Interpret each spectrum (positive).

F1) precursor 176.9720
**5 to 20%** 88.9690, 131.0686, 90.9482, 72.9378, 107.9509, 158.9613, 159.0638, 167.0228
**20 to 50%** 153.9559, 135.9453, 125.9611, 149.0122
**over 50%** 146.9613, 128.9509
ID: Likely inorganic or metal-containing ion. Retention time: 5.3 min.

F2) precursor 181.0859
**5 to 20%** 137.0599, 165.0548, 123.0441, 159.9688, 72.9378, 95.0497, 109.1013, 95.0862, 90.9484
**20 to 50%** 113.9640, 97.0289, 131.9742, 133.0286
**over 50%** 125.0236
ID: Likely formula C10H12O3 ([M+H]+, ion C10H13O3+). Retention time: 5.4 min.
Peaks:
- m/z 95.0497 C6H7O+ (loss of C4H6O2)
- m/z 95.0862 C7H11+ (loss of C3H2O3)
- m/z 97.0289 C5H5O2+ (loss of C5H8O)
- m/z 109.1013 C8H13+ (loss of C2O3)
- m/z 123.0441 C7H7O2+ (loss of C3H6O)
- m/z 125.0236 C6H5O3+ (loss of C4H8)
- m/z 133.0286 C8H5O2+ (loss of C2H8O)
- m/z 137.0599 C8H9O2+ (loss of C2H4O)
- m/z 165.0548 C9H9O3+ (loss of CH4)

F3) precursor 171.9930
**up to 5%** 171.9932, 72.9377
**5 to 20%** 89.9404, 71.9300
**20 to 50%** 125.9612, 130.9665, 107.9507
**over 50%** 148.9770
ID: Likely inorganic or metal-containing ion. Retention time: 5.4 min.

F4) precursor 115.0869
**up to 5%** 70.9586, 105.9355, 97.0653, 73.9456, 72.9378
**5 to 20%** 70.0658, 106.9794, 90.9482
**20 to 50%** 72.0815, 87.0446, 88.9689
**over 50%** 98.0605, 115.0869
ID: Likely formula C5H10N2O ([M+H]+, ion C5H11N2O+). Retention time: 5.4 min.
Candidates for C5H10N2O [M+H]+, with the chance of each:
- 1,3-diazepan-2-one, O=C1NCCCCN1 (16%)
- pyrrolidine-1-carboxamide, NC(=O)N1CCCC1 (8%)
- something else (76%)
Peaks:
- m/z 70.0658 C4H8N+ (loss of CH3NO)
- m/z 72.0815 C4H10N+ (loss of HNCO)
- m/z 98.0605 C5H8NO+ (loss of NH3)
- m/z 115.0869 C5H11N2O+ precursor

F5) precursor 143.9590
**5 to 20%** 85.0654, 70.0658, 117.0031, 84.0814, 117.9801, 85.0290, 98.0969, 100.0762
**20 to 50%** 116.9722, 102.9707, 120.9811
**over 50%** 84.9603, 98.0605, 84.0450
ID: Not annotated. Retention time: 5.4 min.

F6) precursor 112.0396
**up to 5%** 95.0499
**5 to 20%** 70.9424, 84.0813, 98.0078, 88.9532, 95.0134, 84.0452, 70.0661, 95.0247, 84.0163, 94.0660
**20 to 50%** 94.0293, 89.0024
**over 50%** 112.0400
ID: Likely formula C5H5NO2 ([M+H]+, ion C5H6NO2+). Retention time: 5.4 min.

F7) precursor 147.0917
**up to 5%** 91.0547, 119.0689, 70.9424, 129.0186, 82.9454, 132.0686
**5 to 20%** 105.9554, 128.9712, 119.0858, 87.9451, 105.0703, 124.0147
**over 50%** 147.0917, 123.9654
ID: Ion formula probably C9H11N2+. This spectrum alone may not be enough to confirm it. Retention time: 5.4 min.

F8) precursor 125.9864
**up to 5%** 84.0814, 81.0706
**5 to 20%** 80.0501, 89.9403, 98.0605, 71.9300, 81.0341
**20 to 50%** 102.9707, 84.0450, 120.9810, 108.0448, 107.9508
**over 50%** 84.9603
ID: Reads as calcium adduct ion (CaC3H4NO2+). Retention time: 5.4 min.

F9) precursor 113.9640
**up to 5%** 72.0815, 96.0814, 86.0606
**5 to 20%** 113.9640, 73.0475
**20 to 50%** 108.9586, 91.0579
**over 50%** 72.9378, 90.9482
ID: Reads as iron adduct ion (FeC2H4NO+). Retention time: 5.4 min.

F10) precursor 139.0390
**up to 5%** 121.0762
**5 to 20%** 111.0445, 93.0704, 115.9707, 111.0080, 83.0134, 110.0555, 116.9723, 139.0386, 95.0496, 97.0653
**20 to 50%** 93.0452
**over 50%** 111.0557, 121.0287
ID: Likely formula C7H6O3 ([M+H]+, ion C7H7O3+). Retention time: 5.4 min.

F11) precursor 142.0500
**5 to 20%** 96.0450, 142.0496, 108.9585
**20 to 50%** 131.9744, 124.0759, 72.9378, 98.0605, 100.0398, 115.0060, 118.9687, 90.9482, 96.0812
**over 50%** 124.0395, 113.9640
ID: Likely formula C6H7NO3 ([M+H]+, ion C6H8NO3+). Retention time: 5.5 min.

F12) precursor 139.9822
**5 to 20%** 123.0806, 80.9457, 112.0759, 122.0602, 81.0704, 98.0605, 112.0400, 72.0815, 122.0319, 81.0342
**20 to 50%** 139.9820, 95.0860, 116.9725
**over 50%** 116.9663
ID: Unknown. Retention time: 5.5 min.

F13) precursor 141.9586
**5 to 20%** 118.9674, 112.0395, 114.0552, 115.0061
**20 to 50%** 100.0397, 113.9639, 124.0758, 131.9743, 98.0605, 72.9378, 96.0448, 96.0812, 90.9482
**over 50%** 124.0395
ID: Neutral losses: CO to 113.9639. Retention time: 5.5 min.

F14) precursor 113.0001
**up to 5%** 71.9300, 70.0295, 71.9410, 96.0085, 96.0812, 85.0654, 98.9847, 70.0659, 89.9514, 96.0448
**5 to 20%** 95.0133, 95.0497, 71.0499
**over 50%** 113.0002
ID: Ion formula probably CH6O4P+. Retention time: 5.5 min.

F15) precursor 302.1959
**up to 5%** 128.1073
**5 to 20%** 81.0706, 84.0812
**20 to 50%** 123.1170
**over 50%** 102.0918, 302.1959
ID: [M+H]+ of C15H27NO5; best candidate, uncertain: CC1(C)CC(OC(=O)CCC(=O)O)CC(C)(C)N1CCO. Retention time: 5.6 min.
Candidates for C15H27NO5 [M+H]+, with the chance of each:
- CC1(C)CC(OC(=O)CCC(=O)O)CC(C)(C)N1CCO (65%)
- CC1(C)CC(O)CC(C)(C)N1CCOC(=O)CCC(=O)O (5%)
- CCON1C(C)(C)CC(OC(=O)CCC(=O)O)CC1(C)C (4%)
- CC(O)N1C(C)(C)CC(OC(=O)CCC(=O)O)CC1(C)C (3%)
- something else (23%)
Peaks:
- m/z 81.0706 C6H9+
- m/z 84.0812 C5H10N+
- m/z 102.0918 C5H12NO+
- m/z 123.1170 C9H15+ (loss of C6H13NO5)
- m/z 302.1959 C15H28NO5+ precursor

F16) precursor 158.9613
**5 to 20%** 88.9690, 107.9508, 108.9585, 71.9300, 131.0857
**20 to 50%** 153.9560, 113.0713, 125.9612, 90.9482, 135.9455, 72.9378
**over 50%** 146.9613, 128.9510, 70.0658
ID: Likely inorganic or metal-containing ion. Retention time: 5.6 min.

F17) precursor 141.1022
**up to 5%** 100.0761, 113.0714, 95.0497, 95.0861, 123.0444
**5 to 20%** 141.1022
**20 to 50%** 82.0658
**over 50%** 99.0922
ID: Likely formula C7H12N2O ([M+H]+, ion C7H13N2O+). Retention time: 5.6 min.
Candidates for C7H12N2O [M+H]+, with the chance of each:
- N-(4-cyanobutyl)acetamide, CC(=O)NCCCCC#N (45%)
- something else (55%)
Peaks:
- m/z 82.0658 C5H8N+ (loss of C2H5NO)
- m/z 99.0922 C5H11N2+ (loss of C2H2O)
- m/z 100.0761 C5H10NO+ (loss of C2H3N)
- m/z 141.1022 C7H13N2O+ precursor

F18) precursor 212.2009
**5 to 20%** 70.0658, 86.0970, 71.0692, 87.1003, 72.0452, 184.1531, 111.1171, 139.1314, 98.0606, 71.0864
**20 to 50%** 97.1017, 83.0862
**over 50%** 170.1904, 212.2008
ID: Likely formula C13H25NO ([M+H]+, ion C13H26NO+). Retention time: 5.6 min.
Peaks:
- m/z 70.0658 C4H8N+ (loss of C9H18O)
- m/z 71.0864 C5H11+ (loss of C8H15NO)
- m/z 72.0452 C3H6NO+ (loss of C10H20)
- m/z 83.0862 C6H11+ (loss of C7H15NO)
- m/z 86.0970 C5H12N+ (loss of C8H14O)
- m/z 97.1017 C7H13+ (loss of C6H13NO)
- m/z 98.0606 C5H8NO+ (loss of C8H18)
- m/z 111.1171 C8H15+ (loss of C5H11NO)
- m/z 170.1904 C11H24N+ (loss of C2H2O)
- m/z 212.2008 C13H26NO+ precursor

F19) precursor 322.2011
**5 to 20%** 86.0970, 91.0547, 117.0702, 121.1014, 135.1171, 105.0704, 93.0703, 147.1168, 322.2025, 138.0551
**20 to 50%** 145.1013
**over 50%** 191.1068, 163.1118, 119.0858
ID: Tentatively CFA-L-isoleucine, CCC1C=C(C(=O)NC(C(=O)O)C(C)CC)C2CCC(=O)C2C1 or a related isomer (C18H27NO4, [M+H]+). Retention time: 5.6 min.
Candidates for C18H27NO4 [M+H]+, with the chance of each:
- CFA-L-isoleucine, CCC1C=C(C(=O)NC(C(=O)O)C(C)CC)C2CCC(=O)C2C1 (54%)
- something else (46%)
Peaks:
- m/z 86.0970 C5H12N+
- m/z 91.0547 C7H7+
- m/z 93.0703 C7H9+
- m/z 105.0704 C8H9+
- m/z 117.0702 C9H9+
- m/z 119.0858 C9H11+
- m/z 121.1014 C9H13+
- m/z 135.1171 C10H15+ (loss of C8H13NO4)
- m/z 138.0551 C7H8NO2+ (loss of C11H20O2)
- m/z 145.1013 C11H13+ (loss of C7H15NO4)
- m/z 147.1168 C11H15+ (loss of C7H13NO4)
- m/z 163.1118 C11H15O+ (loss of C7H13NO3)
- m/z 191.1068 C12H15O2+ (loss of C6H13NO2)
- m/z 322.2025 C18H28NO4+ precursor

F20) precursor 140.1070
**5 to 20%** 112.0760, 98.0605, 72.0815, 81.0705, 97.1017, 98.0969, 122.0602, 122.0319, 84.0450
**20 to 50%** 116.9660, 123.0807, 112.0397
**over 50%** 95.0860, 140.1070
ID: Likely formula C8H13NO ([M+H]+, ion C8H14NO+). Retention time: 5.6 min.
Peaks:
- m/z 72.0815 C4H10N+ (loss of C4H4O)
- m/z 81.0705 C6H9+ (loss of C2H5NO)
- m/z 84.0450 C4H6NO+ (loss of C4H8)
- m/z 95.0860 C7H11+ (loss of CH3NO)
- m/z 97.1017 C7H13+ (loss of HNCO)
- m/z 98.0605 C5H8NO+ (loss of C3H6)
- m/z 98.0969 C6H12N+ (loss of C2H2O)
- m/z 112.0760 C6H10NO+ (loss of C2H4)
- m/z 123.0807 C8H11O+ (loss of NH3)
- m/z 140.1070 C8H14NO+ precursor

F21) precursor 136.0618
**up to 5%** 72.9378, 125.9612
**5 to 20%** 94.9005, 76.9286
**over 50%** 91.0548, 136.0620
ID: The ion is C5H6N5+. Retention time: 5.6 min.

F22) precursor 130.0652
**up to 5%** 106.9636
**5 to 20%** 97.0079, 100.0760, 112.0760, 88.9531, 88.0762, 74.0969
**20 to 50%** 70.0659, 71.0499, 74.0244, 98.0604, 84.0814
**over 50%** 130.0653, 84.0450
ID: Ion formula probably C9H8N+. This spectrum alone may not be enough to confirm it. Retention time: 5.7 min.

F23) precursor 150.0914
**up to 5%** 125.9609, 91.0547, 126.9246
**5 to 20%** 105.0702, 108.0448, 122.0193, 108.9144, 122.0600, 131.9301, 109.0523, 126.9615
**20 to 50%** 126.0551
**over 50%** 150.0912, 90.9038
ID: Ion formula probably C9H12NO+. Retention time: 5.8 min.

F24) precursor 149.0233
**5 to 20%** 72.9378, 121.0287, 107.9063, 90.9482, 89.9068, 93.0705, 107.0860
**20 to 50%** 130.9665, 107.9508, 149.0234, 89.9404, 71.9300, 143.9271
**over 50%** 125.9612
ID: Likely inorganic or metal-containing ion. Retention time: 5.8 min.

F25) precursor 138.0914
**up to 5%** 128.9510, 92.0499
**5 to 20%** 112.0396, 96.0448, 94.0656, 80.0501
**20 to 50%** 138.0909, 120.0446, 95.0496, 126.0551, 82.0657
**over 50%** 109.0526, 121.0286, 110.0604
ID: Likely formula C8H11NO ([M+H]+, ion C8H12NO+). Retention time: 5.8 min.
Peaks:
- m/z 80.0501 C5H6N+ (loss of C3H6O)
- m/z 82.0657 C5H8N+ (loss of C3H4O)
- m/z 92.0499 C6H6N+ (loss of C2H6O)
- m/z 94.0656 C6H8N+ (loss of C2H4O)
- m/z 95.0496 C6H7O+ (loss of C2H5N)
- m/z 96.0448 C5H6NO+ (loss of C3H6)
- m/z 109.0526 C6H7NO+•
- m/z 110.0604 C6H8NO+ (loss of C2H4)
- m/z 138.0909 C8H12NO+ precursor

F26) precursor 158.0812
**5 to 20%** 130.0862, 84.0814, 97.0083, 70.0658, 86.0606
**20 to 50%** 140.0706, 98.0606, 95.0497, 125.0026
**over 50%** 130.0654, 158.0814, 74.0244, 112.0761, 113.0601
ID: The ion is C7H12NO3+. Retention time: 5.8 min.
Peaks:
- m/z 70.0658 C4H8N+ (loss of C3H4O3)
- m/z 74.0244 C2H4NO2+ (loss of C5H8O)
- m/z 84.0814 C5H10N+ (loss of C2H2O3)
- m/z 86.0606 C4H8NO+ (loss of C3H4O2)
- m/z 95.0497 C6H7O+ (loss of CH5NO2)
- m/z 98.0606 C5H8NO+ (loss of C2H4O2)
- m/z 112.0761 C6H10NO+ (loss of CH2O2)
- m/z 113.0601 C6H9O2+ (loss of CH3NO)
- m/z 130.0862 C6H12NO2+ (loss of CO)
- m/z 140.0706 C7H10NO2+ (loss of H2O)
- m/z 158.0814 C7H12NO3+ precursor

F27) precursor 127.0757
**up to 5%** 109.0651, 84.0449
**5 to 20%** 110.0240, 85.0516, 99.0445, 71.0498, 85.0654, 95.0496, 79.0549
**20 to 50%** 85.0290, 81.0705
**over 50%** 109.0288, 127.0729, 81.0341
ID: Likely formula C7H10O2 ([M+H]+, ion C7H11O2+). Retention time: 5.8 min.
Candidates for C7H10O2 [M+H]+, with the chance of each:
- 2-(Ethoxymethyl)furan, CCOCc1ccco1 (34%)
- 6-heptynoic acid, C#CCCCCC(=O)O (8%)
- 3-propylcyclobutane-1,2-dione, CCCC1CC(=O)C1=O (3%)
- something else (55%)
Peaks:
- m/z 71.0498 C4H7O+ (loss of C3H4O)
- m/z 79.0549 C6H7+ (loss of CH4O2)
- m/z 81.0341 C5H5O+ (loss of C2H6O)
- m/z 81.0705 C6H9+ (loss of CH2O2)
- m/z 85.0290 C4H5O2+ (loss of C3H6)
- m/z 85.0654 C5H9O+ (loss of C2H2O)
- m/z 95.0496 C6H7O+ (loss of CH4O)
- m/z 99.0445 C5H7O2+ (loss of C2H4)
- m/z 109.0651 C7H9O+ (loss of H2O)

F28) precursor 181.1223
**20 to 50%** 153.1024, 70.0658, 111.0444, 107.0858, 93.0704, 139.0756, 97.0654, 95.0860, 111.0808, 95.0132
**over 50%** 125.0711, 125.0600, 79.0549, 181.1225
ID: Neutral losses: C3H6 to 139.0756, C4H8 to 125.0600. Small ions: 153.1024 C8H13N2O+, 139.0756 C8H11O2+, 125.0711 C6H9N2O+, 125.0600 C7H9O2+, 111.0808 C7H11O+, 111.0444 C6H7O2+, 107.0858 C8H11+, 97.0654 C6H9O+, 95.0860 C7H11+, 95.0132 C5H3O2+, 93.0704 C7H9+. Retention time: 5.8 min.

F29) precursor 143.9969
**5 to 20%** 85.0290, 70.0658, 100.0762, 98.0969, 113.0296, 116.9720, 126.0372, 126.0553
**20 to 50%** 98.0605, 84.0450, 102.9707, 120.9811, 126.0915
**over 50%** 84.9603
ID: Unassigned. Retention time: 5.9 min.

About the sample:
Mass spectrometer: Q Exactive
Sample: run type: medium control; extract: ethyl acetate; medium: OBA agar
Project: Streptomyces scabiei 87.22 MYMm/YMSm/OBA positive and negative ionization mode
Keywords: plant pathogen Streptomyces scabiei
Accession: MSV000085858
